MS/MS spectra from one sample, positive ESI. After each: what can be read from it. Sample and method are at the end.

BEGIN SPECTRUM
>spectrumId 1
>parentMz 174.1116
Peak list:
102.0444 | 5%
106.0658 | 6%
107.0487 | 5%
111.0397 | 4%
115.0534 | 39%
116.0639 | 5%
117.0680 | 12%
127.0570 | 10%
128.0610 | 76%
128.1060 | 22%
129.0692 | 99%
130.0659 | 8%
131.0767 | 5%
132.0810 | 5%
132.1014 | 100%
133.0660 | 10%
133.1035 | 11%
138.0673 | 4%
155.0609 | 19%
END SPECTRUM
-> Likely formula C8H15NO3 ([M+H]+, ion C8H16NO3+). Much of the strong signal is not assigned to this ion. Retention time: 4.2 min.

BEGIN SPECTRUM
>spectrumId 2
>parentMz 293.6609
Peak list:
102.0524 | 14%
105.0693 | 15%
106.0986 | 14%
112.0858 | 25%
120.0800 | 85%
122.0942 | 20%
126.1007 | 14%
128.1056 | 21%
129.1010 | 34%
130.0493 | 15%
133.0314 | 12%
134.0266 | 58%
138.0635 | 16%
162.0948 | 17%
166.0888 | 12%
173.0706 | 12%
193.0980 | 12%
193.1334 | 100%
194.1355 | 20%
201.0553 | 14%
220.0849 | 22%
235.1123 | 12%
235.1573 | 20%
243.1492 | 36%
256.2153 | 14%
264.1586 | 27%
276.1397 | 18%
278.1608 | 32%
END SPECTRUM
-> No confident formula. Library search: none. Retention time: 3.9 min.

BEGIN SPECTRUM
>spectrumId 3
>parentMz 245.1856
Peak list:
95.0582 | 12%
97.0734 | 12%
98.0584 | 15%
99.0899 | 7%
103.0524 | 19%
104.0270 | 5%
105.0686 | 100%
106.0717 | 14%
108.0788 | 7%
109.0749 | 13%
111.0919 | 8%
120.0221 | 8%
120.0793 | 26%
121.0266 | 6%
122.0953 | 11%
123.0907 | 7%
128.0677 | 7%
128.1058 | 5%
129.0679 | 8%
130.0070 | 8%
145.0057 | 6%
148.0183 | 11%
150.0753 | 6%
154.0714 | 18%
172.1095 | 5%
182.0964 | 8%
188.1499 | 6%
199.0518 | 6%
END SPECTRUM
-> Low-mass fragments fit 111.0919 C6H11N2+, 99.0899 C5H11N2+. Ranked ion formulas (unconfirmed): C12H25N2O3+ (70% of fragment height). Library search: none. Retention time: 3.9 min.

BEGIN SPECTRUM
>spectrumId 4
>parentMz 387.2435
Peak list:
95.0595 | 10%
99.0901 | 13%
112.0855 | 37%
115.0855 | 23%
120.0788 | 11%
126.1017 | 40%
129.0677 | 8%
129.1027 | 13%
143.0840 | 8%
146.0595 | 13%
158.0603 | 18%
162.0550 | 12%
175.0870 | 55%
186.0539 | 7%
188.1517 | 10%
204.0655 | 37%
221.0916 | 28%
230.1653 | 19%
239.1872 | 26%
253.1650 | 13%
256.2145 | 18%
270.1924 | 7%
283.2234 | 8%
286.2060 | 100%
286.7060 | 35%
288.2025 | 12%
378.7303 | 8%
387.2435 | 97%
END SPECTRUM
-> Low-mass fragments fit 115.0855 C5H11N2O+, 99.0901 C5H11N2+. No confident formula. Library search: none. Retention time: 4.3 min.

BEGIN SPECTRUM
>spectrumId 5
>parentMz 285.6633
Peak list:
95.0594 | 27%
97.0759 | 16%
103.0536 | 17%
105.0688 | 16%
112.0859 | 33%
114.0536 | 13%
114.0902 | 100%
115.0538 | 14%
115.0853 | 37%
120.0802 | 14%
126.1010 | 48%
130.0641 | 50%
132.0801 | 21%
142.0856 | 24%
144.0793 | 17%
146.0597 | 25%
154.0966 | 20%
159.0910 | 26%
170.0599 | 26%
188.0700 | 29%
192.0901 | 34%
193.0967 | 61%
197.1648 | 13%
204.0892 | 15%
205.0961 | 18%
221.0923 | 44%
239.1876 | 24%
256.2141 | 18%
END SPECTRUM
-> No confident formula. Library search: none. Retention time: 4.6 min.

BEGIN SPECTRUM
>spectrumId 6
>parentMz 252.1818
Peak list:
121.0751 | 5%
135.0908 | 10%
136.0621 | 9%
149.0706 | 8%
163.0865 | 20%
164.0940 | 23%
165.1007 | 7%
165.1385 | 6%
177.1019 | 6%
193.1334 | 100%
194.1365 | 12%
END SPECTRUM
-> Ranked ion formulas (unconfirmed): C12H22N5O+ (94% of fragment height). Assuming C12H22N5O+: main product ions: 193.1334 C11H17N2O+, 177.1019 C10H13N2O+, 165.1385 C10H17N2+, 165.1007 C9H13N2O+, 163.0865 C9H11N2O+, 149.0706 C8H9N2O+, 136.0621 C5H6N5+, 135.0908 C8H11N2+, 121.0751 C7H9N2+. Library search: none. Retention time: 3.9 min.

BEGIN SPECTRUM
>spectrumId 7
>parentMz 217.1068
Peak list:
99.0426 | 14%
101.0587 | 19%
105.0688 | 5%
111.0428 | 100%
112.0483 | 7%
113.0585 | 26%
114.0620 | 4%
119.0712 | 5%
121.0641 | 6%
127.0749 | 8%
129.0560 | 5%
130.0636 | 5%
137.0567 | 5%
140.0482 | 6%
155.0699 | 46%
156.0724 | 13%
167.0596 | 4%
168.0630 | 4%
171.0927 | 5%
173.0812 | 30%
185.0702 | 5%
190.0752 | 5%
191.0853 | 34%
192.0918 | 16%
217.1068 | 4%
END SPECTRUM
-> [M+Na]+ of C9H14N4O; best candidate, uncertain: Azimexon, CC(C)(N1CC1C#N)N1CC1C(N)=O. A better scan would help confirm this. Confidence 0.60. Retention time: 3.7 min.
Chance of each structure for C9H14N4O [M+Na]+: Azimexon, CC(C)(N1CC1C#N)N1CC1C(N)=O, p=0.60; other, p=0.40

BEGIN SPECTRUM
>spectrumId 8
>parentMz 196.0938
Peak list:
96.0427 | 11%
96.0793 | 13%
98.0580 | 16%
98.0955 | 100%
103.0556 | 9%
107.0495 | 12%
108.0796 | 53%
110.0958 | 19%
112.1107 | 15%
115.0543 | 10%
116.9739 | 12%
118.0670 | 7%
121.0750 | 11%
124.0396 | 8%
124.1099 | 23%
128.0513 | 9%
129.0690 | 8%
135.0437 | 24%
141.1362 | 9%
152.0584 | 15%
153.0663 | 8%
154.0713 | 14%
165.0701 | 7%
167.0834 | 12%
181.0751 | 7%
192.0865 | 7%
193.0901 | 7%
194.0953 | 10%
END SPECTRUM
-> Likely formula C8H15NO3 ([M+Na]+, ion C8H15NNaO3+). This ion alone may not settle the call. Confidence 0.84. Retention time: 3.9 min.
Fragment ions: 98.0955 C6H12N+ loss of C2H3NaO3; 107.0495 C7H7O+ loss of CH8NNaO2; 110.0958 C7H12N+ loss of CH3NaO3; 112.1107 C7H14N+ loss of CHNaO3

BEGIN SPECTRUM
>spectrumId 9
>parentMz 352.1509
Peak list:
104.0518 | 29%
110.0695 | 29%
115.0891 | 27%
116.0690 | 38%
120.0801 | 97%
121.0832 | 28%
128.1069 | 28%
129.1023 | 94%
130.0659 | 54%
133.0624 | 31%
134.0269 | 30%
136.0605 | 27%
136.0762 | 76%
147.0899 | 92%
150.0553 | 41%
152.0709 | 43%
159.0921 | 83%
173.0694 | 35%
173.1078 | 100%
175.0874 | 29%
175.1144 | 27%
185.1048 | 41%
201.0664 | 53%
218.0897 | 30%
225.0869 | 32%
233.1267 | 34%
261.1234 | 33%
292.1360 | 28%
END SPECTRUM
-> Tentative composition C16H22N3O6+. A better scan would help confirm this. Confidence 0.58. Retention time: 4.2 min.
Fragment ions: 110.0695 C5H8N3+; 116.0690 C5H10NO2+; 120.0801 C8H10N+; 128.1069 C7H14NO+; 129.1023 C6H13N2O+; 130.0659 C9H8N+; 136.0605 C4H10NO4+; 136.0762 C8H10NO+; 147.0899 C9H11N2+; 150.0553 C8H8NO2+; 152.0709 C8H10NO2+; 159.0921 C10H11N2+; 173.0694 C10H9N2O+; 173.1078 C11H13N2+; 175.0874 C10H11N2O+; 185.1048 C12H13N2+; 201.0664 C11H9N2O2+; 218.0897 C11H12N3O2+; 225.0869 C10H13N2O4+; 233.1267 C13H17N2O2+; 261.1234 C14H17N2O3+ loss of C2H5NO3
Chance of each structure for C16H21N3O6 [M+H]+: Cc1cc2nc(C(N)=O)c(=O)n(CC(O)C(O)C(O)CO)c2cc1C, p=0.32; Cc1ccc2nc(C(N)=O)c(=O)n(CC(O)C(O)C(O)CO)c2c1C, p=0.04; other, p=0.64

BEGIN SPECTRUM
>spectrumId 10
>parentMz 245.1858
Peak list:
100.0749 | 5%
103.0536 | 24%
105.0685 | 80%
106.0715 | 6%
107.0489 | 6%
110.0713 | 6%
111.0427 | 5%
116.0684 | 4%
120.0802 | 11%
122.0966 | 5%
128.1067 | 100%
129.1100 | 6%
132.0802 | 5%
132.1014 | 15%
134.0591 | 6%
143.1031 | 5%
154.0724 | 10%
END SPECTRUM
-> Ranked ion formulas (unconfirmed): C12H25N2O3+ (88% of fragment height). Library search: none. Retention time: 3.8 min.

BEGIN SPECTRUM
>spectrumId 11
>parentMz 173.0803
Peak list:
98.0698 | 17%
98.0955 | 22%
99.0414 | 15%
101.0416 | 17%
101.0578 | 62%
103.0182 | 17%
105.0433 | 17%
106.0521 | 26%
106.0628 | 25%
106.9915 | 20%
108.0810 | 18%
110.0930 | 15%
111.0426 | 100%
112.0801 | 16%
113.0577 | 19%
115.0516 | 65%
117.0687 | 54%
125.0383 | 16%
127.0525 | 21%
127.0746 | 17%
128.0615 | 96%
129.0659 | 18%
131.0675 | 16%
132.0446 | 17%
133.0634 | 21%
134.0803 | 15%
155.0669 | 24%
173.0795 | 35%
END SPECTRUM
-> Composition C8H13O4+; not identified further. A better scan would help confirm this. Much of the strong signal is not assigned to this ion. Retention time: 3.8 min.

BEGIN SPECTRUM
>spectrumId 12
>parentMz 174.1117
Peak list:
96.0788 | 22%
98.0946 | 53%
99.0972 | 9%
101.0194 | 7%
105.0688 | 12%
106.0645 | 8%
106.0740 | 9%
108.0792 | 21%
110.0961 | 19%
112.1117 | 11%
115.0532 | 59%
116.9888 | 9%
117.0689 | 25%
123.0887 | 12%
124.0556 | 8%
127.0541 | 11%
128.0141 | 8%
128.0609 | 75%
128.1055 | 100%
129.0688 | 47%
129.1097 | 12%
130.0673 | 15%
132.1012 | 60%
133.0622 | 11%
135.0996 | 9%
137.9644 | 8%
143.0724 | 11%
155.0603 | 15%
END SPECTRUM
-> Likely formula C8H15NO3 ([M+H]+, ion C8H16NO3+). Retention time: 4.0 min.

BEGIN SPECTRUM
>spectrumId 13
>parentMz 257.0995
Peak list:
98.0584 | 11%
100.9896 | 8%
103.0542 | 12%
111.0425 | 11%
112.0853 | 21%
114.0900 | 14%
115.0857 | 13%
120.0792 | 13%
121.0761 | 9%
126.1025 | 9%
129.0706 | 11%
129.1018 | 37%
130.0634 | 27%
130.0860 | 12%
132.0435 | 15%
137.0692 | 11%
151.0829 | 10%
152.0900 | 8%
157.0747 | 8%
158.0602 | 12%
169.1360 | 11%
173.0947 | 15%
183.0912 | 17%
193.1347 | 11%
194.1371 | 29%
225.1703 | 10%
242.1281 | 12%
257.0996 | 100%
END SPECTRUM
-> Losses from the precursor: C6H10O4 to 111.0425. Low-mass fragments fit 115.0857 C5H11N2O+. No confident formula. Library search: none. Retention time: 3.7 min.

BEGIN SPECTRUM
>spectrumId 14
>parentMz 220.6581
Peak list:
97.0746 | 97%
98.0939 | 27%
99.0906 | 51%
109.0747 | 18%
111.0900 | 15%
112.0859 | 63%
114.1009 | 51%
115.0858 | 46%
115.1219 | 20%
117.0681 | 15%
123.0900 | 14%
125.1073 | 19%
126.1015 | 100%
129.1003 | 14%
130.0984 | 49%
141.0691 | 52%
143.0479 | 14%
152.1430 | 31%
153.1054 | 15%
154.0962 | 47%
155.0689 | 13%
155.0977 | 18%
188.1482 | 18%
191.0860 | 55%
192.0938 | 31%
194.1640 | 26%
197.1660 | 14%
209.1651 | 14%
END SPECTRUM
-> No confident formula. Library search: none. Retention time: 4.6 min.

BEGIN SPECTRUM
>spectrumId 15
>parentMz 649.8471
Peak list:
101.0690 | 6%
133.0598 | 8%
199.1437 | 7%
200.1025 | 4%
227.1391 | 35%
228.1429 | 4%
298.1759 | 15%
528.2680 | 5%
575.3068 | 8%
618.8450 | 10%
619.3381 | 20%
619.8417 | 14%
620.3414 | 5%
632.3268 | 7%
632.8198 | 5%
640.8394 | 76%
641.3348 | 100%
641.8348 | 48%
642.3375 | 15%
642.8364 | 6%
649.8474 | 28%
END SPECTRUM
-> Losses from the precursor: CH2O to 619.8417. Low-mass fragments fit 101.0690 C4H9N2O+. No confident formula. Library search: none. Retention time: 3.8 min.

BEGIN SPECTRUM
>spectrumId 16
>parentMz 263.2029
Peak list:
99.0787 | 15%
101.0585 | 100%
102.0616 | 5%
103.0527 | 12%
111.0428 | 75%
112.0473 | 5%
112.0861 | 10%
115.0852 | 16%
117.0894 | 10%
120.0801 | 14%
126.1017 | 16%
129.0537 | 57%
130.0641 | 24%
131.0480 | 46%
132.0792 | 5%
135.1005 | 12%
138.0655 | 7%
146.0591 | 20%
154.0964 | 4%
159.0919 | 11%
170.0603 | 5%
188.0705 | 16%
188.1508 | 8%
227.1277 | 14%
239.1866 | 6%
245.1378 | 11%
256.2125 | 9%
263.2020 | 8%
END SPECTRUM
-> No confident formula. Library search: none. Retention time: 4.7 min.

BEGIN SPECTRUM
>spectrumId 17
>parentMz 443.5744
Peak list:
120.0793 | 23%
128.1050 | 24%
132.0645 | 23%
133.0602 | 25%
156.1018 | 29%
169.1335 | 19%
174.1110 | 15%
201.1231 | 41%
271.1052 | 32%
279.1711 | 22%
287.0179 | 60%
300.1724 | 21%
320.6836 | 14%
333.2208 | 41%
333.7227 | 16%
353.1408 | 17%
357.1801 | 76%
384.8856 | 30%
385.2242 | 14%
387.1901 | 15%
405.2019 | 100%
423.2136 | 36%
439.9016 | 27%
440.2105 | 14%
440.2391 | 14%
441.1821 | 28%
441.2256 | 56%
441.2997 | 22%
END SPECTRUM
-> Low-mass fragments fit 132.0645 C5H10NO3+. No confident formula. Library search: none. Retention time: 4.2 min.

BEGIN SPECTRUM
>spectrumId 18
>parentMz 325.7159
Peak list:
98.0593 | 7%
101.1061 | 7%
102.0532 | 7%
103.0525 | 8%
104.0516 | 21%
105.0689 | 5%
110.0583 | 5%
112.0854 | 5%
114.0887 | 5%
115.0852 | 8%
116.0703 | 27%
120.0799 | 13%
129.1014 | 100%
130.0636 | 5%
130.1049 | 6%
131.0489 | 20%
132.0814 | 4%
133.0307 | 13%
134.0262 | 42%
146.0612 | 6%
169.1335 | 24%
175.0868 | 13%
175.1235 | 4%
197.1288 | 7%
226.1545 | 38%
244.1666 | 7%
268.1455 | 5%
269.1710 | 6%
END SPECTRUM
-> Low-mass fragments fit 116.0703 C5H10NO2+, 115.0852 C5H11N2O+, 102.0532 C4H8NO2+, 101.1061 C5H13N2+. No confident formula. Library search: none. Retention time: 4.3 min.

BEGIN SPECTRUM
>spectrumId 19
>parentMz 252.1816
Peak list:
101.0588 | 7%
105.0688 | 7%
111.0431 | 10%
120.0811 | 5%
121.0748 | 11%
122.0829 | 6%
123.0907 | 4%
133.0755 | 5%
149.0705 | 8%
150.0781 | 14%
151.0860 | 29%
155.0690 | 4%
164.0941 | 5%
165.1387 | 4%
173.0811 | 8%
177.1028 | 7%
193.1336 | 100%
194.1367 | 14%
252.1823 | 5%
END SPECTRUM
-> Likely formula C12H21N5O ([M+H]+, ion C12H22N5O+). A better scan would help confirm this. Confidence 0.71. Retention time: 3.8 min.
Fragment ions: 105.0688 C8H9+; 120.0811 C8H10N+; 121.0748 C7H9N2+; 123.0907 C7H11N2+; 133.0755 C8H9N2+; 149.0705 C8H9N2O+; 151.0860 C8H11N2O+; 165.1387 C10H17N2+ loss of C2H5N3O; 177.1028 C10H13N2O+ loss of C2H9N3; 193.1336 C11H17N2O+ loss of CH5N3; 252.1823 C12H22N5O+ (precursor)
Chance of each structure for C12H21N5O [M+H]+: CC(C)C1C(=O)C(CCCNC(=N)N)=NC=C1N, p=0.15; CCC(C)c1ncc(CCCNC(=N)N)[nH]c1=O (in silico), p=0.06; Arglecin, CC(C)Cc1ncc(CCCNC(=N)N)[nH]c1=O, p=0.05; other, p=0.74

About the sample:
Sample origin: Photorhabdus or Xenorhabdus
Instrument: impact
Preparation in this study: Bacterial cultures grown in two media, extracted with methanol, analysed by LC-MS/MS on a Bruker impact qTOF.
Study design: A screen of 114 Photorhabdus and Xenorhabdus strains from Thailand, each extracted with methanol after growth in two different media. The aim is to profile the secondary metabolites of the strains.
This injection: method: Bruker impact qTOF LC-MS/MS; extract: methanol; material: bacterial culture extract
Study: PhotoXeno Thai screen
